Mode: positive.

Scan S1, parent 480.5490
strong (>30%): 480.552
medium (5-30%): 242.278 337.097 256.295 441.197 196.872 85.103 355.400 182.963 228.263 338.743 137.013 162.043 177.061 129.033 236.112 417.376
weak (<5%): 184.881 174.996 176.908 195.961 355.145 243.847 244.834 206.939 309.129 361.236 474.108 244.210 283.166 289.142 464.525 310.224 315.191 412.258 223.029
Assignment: Tentative composition C33H70N+. A better scan would help confirm this. RT 2.7 min.

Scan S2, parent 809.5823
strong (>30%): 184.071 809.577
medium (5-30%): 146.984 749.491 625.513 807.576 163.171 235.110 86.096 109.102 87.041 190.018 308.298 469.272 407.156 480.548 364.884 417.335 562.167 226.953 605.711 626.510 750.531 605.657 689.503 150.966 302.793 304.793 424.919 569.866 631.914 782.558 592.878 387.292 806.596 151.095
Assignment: Tentative composition C45H82N2O8P+. RT 2.5 min.

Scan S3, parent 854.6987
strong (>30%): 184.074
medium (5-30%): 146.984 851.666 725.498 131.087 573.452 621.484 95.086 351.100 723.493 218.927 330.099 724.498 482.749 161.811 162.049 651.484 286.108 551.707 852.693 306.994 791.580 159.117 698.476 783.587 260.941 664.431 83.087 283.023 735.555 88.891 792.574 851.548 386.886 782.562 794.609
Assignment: A weak lead: PC O-42:3, C50H96NO7P, [M+H]+. Estimated probability 0.57. RT 2.4 min.
Fragment ions: 621.484: C34H70O7P+; 159.117: C12H15+; 95.086: C7H11+

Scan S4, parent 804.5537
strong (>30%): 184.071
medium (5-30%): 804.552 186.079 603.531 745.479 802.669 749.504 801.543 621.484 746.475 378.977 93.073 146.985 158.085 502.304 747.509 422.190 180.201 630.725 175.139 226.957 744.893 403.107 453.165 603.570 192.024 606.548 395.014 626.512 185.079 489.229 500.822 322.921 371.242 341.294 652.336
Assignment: Tentative composition C46H79NO8P+. RT 2.5 min.

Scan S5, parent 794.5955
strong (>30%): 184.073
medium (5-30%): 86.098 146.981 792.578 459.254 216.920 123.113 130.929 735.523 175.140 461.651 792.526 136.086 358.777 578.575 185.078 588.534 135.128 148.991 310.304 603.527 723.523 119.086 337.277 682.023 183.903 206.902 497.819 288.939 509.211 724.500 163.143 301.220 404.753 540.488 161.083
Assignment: A weak lead: PC O-38:6, C46H82NO7P, [M+H]+. What was isolated is the M+2 isotope of that ion. Estimated probability 0.62. RT 2.8 min.

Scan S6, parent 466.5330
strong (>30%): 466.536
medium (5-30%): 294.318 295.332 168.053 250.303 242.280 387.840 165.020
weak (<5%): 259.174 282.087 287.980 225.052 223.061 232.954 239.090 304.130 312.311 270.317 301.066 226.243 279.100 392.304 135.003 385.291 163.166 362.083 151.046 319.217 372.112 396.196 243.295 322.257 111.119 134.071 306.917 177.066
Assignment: Tentative composition C32H68N+. RT 2.0 min.

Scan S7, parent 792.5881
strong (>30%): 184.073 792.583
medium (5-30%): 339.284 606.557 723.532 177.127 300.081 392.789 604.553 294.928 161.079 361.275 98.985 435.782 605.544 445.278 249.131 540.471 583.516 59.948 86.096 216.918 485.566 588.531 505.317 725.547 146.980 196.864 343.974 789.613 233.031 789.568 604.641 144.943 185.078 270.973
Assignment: Probably PC O-38:6, C46H82NO7P, as [M+H]+. RT 2.9 min.

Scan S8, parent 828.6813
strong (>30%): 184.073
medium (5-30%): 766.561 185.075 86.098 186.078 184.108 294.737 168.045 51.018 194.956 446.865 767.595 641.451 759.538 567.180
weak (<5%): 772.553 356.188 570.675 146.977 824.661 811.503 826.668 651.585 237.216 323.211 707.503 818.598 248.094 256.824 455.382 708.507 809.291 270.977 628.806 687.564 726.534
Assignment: Probably PC O-40:2, C48H94NO7P, as [M+H]+. Estimated probability 0.74. RT 1.8 min.
Fragment ions: 687.564: C40H80O6P+; 651.585: C41H80O3P+; 168.045: C11H6NO+

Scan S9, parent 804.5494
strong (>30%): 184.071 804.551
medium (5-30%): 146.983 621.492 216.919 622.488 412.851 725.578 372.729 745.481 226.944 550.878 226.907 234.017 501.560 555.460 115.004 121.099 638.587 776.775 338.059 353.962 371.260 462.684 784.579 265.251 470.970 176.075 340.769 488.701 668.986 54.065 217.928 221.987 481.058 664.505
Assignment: Tentative composition C46H79NO8P+. A better scan would help confirm this. RT 3.1 min.

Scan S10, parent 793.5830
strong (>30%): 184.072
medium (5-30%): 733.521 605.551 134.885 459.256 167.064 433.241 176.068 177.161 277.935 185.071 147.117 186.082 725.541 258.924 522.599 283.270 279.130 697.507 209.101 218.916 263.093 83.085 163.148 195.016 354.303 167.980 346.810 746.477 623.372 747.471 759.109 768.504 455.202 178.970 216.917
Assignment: No annotation. RT 2.6 min.

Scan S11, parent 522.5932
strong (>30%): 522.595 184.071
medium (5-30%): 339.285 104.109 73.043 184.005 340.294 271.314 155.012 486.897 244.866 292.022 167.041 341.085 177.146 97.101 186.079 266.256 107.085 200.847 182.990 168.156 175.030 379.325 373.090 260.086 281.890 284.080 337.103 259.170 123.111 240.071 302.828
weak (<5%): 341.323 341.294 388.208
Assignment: Unassigned. RT 1.7 min.

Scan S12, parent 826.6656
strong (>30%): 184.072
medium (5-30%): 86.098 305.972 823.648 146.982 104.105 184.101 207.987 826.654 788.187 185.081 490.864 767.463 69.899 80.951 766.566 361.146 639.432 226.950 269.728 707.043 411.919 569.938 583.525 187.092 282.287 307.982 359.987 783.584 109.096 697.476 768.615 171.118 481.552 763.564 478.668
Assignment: Probably PC O-40:3, C48H92NO7P, as [M+H]+. Estimated probability 0.74. RT 2.7 min.
Fragment ions: 583.525: C36H72O3P+; 171.118: C13H15+

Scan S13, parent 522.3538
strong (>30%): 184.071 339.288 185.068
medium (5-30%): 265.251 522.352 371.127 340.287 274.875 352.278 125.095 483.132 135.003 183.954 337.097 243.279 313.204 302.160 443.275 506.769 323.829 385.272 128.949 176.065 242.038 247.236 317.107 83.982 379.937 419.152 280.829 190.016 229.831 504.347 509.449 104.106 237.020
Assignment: Tentative composition C26H53NO7P+. RT 1.7 min.

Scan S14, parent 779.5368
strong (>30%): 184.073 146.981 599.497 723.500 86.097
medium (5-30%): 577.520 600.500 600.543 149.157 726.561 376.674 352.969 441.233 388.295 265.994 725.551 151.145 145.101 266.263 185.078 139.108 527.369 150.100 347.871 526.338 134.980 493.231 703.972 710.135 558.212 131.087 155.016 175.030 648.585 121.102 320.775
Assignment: Not annotated. RT 2.1 min.

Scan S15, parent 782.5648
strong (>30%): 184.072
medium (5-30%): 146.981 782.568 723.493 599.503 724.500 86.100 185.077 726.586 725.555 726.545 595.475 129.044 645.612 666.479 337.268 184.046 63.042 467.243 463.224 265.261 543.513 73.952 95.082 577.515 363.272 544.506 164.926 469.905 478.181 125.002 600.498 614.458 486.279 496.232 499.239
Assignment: Tentative composition C42H82NNaO8P+. Likely class: Glycerophospholipids. Estimated probability 0.85. RT 1.7 min.
Fragment ions: 782.568: precursor; 723.493: C39H73NaO8P+; 666.479: C36H70NNaO6P+; 645.612: C41H82NaO3+; 600.498: C36H67NNaO4+; 595.475: C39H63O4+

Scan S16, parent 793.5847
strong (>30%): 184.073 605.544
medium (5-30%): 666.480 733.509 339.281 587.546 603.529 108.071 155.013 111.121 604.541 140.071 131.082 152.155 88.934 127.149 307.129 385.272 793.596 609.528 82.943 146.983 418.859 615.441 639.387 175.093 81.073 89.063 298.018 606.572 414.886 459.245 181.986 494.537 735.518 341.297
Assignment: Probably SM 40:6;O3, C45H81N2O7P, as [M+H]+. Estimated probability 0.74. RT 1.9 min.
Fragment ions: 733.509: C42H72NO7P+•; 666.480: C42H67O4P+•; 181.986: C3H5NO6P+; 140.071: C7H10NO2+; 131.082: C5H11N2O2+

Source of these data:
Acquired on: maXis
Method: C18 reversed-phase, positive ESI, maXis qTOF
Run type: blank
Title: Cross Sectional CF Sputum Samples
